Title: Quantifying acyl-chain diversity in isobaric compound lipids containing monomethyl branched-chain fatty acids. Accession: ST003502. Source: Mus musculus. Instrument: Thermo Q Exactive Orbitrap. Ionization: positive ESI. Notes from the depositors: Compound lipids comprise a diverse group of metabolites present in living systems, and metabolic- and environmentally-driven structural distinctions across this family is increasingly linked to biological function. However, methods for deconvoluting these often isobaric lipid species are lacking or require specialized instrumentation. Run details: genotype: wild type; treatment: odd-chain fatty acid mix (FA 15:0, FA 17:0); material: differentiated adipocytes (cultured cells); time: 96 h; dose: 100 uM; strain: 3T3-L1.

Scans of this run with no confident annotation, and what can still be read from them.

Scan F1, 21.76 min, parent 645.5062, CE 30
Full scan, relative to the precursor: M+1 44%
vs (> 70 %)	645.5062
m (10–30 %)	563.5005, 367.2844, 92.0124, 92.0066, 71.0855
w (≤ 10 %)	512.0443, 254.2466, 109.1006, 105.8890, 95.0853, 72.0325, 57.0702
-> Ion formula C38H70NaO6+; adduct and structure open. This ion alone may not settle the call.

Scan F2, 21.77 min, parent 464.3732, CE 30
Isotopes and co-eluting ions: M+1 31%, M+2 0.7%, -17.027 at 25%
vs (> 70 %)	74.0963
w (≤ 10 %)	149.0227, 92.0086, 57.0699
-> Ion formula probably C28H50NO4+. Estimated probability 0.78.
Annotated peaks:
m/z 74.0963 C4H12N+

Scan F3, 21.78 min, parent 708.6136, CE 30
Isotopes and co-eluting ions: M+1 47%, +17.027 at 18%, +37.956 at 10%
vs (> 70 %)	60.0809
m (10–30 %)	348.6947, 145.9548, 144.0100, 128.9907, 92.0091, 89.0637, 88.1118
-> Ion formula probably C43H82NO6+.

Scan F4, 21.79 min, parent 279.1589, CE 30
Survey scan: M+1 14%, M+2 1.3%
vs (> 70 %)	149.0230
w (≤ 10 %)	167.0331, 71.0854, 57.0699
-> Tentatively MEHP, CCCCC(CC)COC(=O)c1ccccc1C(=O)O (C16H22O4, [M+H]+). Estimated probability 0.66.
Ranked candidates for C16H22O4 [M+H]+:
MEHP, CCCCC(CC)COC(=O)c1ccccc1C(=O)O, p=66%
Octyl hydrogen phthalate, CCCCCCCCOC(=O)c1ccccc1C(=O)O, p=4%
none of these, p=30%
Annotated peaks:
m/z 149.0230 C8H5O3+
m/z 71.0854 C5H11+
m/z 57.0699 C4H9+

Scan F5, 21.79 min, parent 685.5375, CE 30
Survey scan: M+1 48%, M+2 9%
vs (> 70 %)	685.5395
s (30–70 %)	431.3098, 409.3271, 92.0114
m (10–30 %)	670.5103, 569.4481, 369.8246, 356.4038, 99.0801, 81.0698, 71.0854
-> Ion formula C41H74NaO6+; adduct and structure open. This ion alone may not settle the call.

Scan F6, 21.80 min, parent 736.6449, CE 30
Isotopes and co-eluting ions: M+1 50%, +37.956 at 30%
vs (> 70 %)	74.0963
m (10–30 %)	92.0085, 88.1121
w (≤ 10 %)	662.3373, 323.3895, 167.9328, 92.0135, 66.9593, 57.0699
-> Ion formula probably C45H86NO6+. Estimated probability 0.67.
Annotated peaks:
m/z 88.1121 C5H14N+
m/z 74.0963 C4H12N+
m/z 57.0699 C4H9+

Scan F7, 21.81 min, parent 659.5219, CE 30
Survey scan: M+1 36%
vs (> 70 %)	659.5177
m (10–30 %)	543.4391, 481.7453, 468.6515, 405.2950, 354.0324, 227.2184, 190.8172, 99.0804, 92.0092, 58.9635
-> Ion formula C39H72NaO6+; adduct and structure open. This scan alone may not settle the call.

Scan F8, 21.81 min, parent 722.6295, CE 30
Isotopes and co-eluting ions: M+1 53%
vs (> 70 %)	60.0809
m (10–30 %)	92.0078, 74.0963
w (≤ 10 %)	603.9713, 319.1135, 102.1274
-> Ion formula probably C44H84NO6+. This ion alone may not settle the call. Estimated probability 0.55.
Annotated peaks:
m/z 102.1274 C6H16N+
m/z 74.0963 C4H12N+
m/z 60.0809 C3H10N+

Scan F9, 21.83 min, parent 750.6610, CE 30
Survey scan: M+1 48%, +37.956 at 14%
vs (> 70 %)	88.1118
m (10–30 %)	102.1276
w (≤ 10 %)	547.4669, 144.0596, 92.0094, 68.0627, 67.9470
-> Ion formula probably C46H88NO6+. Estimated probability 0.70.

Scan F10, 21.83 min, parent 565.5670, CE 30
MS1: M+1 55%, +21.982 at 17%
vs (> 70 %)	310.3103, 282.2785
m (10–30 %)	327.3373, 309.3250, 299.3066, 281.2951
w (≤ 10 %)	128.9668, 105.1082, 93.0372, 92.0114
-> [M+H]+ of C36H72N2O2; a weak lead is N-[2-(hexadecanoylamino)ethyl]octadecanamide, CCCCCCCCCCCCCCCCCC(=O)NCCNC(=O)CCCCCCCCCCCCCCC or something close to it. Estimated probability 0.63.
Ranked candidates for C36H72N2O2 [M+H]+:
N-[2-(hexadecanoylamino)ethyl]octadecanamide, CCCCCCCCCCCCCCCCCC(=O)NCCNC(=O)CCCCCCCCCCCCCCC, p=63%
none of these, p=37%
Annotated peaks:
m/z 327.3373 C20H43N2O+
m/z 310.3103 C20H40NO+
m/z 309.3250 C20H41N2+
m/z 282.2785 C18H36NO+
m/z 281.2951 C18H37N2+

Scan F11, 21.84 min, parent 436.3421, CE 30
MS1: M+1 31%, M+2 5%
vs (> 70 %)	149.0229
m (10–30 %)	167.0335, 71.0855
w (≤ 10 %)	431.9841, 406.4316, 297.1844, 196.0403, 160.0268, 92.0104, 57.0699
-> Ion C26H46NO4+, likely [M+NH4]+ of C26H42O4; structure open. Estimated probability 0.93.
Ranked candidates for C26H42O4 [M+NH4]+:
Dinonyl phthalate, CCCCCCCCCOC(=O)c1ccccc1C(=O)OCCCCCCCCC, p=11%
Octyl decyl phthalate, CCCCCCCCCCOC(=O)c1ccccc1C(=O)OCCCCCCCC, p=5%
1-O-heptyl 2-O-undecyl benzene-1,2-dicarboxylate, CCCCCCCCCCCOC(=O)c1ccccc1C(=O)OCCCCCCC, p=4%
bis(2-ethylheptyl) benzene-1,2-dicarboxylate, CCCCCC(CC)COC(=O)c1ccccc1C(=O)OCC(CC)CCCCC, p=3%
none of these, p=77%
Annotated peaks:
m/z 167.0335 C8H7O4+
m/z 149.0229 C8H5O3+
m/z 71.0855 C5H11+
m/z 57.0699 C4H9+

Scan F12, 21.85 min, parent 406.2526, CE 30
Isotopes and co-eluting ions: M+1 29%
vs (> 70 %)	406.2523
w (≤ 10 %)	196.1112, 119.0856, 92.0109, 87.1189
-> Ion formula probably C30H32N+.

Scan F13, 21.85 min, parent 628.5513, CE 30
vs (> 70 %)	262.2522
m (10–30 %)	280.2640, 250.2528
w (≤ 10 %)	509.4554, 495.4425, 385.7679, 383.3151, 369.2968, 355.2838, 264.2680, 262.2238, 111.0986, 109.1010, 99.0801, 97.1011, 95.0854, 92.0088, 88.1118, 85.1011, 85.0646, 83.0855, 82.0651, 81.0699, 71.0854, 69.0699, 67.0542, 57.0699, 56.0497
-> Ion formula C37H74NO6+; adduct and structure open. Likely class: Glycerolipids. This scan alone may not settle the call. Estimated probability 0.95. The spectrum may be mixed.
Annotated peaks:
m/z 383.3151 C23H43O4+
m/z 262.2522 C18H32N+
m/z 250.2528 C17H32N+
m/z 95.0854 C7H11+
m/z 57.0699 C4H9+

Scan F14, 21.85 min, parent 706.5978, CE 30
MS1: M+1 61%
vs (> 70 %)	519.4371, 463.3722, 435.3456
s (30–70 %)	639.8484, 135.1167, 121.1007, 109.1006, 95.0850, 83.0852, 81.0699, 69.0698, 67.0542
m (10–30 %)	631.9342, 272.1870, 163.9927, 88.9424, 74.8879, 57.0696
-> Ion formula probably C43H80NO6+.
Annotated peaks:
m/z 435.3456 C27H47O4+
m/z 135.1167 C10H15+
m/z 121.1007 C9H13+
m/z 109.1006 C8H13+
m/z 95.0850 C7H11+
m/z 83.0852 C6H11+
m/z 81.0699 C6H9+
m/z 69.0698 C5H9+
m/z 67.0542 C5H7+
m/z 57.0696 C4H9+

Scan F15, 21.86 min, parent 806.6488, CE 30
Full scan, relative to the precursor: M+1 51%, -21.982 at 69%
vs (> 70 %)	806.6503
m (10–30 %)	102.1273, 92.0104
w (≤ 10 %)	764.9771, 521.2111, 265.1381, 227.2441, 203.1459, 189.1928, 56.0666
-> Ion formula C46H89NNaO8+; adduct and structure open. This ion alone may not settle the call.

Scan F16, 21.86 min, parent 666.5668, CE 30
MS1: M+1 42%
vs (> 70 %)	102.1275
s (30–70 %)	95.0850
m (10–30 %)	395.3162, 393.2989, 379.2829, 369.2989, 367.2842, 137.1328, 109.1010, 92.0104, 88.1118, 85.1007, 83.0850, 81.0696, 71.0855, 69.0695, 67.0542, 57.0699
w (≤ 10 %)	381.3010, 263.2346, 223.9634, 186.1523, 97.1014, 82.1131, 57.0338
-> Ion formula probably C40H76NO6+. Estimated probability 0.82.
Annotated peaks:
m/z 393.2989 C24H41O4+
m/z 379.2829 C23H39O4+
m/z 369.2989 C22H41O4+
m/z 367.2842 C22H39O4+
m/z 137.1328 C10H17+
m/z 109.1010 C8H13+
m/z 97.1014 C7H13+
m/z 95.0850 C7H11+
m/z 85.1007 C6H13+
m/z 83.0850 C6H11+
m/z 81.0696 C6H9+
m/z 71.0855 C5H11+
m/z 69.0695 C5H9+
m/z 67.0542 C5H7+
m/z 57.0699 C4H9+
m/z 57.0338 C3H5O+

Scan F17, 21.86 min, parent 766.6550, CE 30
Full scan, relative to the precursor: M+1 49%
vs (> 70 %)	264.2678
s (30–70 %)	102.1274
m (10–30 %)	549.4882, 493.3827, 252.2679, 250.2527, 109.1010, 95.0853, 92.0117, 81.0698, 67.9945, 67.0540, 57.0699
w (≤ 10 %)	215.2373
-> Probably HexCer 40:1;O2, C46H89NO8, as [M+H-H2O]+. Estimated probability 0.78.
Annotated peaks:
m/z 549.4882 C35H65O4+
m/z 264.2678 C18H34N+
m/z 252.2679 C17H34N+
m/z 250.2527 C17H32N+
m/z 215.2373 C14H31O+
m/z 109.1010 C8H13+
m/z 102.1274 C6H16N+
m/z 95.0853 C7H11+
m/z 81.0698 C6H9+
m/z 67.0540 C5H7+
m/z 57.0699 C4H9+

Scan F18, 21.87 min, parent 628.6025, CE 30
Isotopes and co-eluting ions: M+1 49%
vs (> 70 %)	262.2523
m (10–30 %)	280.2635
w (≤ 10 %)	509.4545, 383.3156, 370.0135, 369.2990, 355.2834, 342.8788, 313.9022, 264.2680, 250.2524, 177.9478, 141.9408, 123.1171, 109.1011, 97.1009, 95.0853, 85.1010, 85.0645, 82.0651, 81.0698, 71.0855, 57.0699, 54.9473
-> A weak lead: Cer 42:3;O2, C42H79NO3, [M+H-H2O]+. Estimated probability 0.54.
Annotated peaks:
m/z 280.2635 C18H34NO+
m/z 264.2680 C18H34N+
m/z 262.2523 C18H32N+
m/z 250.2524 C17H32N+
m/z 95.0853 C7H11+
m/z 81.0698 C6H9+
m/z 71.0855 C5H11+
m/z 57.0699 C4H9+

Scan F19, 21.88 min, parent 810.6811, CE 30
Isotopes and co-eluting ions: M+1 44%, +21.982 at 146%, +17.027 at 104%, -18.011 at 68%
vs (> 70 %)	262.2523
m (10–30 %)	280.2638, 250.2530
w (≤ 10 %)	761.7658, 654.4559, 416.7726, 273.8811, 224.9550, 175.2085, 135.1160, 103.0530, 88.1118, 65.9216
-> Probably HexCer 42:2;O2, C48H91NO8, as [M+H]+. Estimated probability 0.74.
Annotated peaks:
m/z 280.2638 C18H34NO+
m/z 262.2523 C18H32N+
m/z 250.2530 C17H32N+
m/z 88.1118 C5H14N+
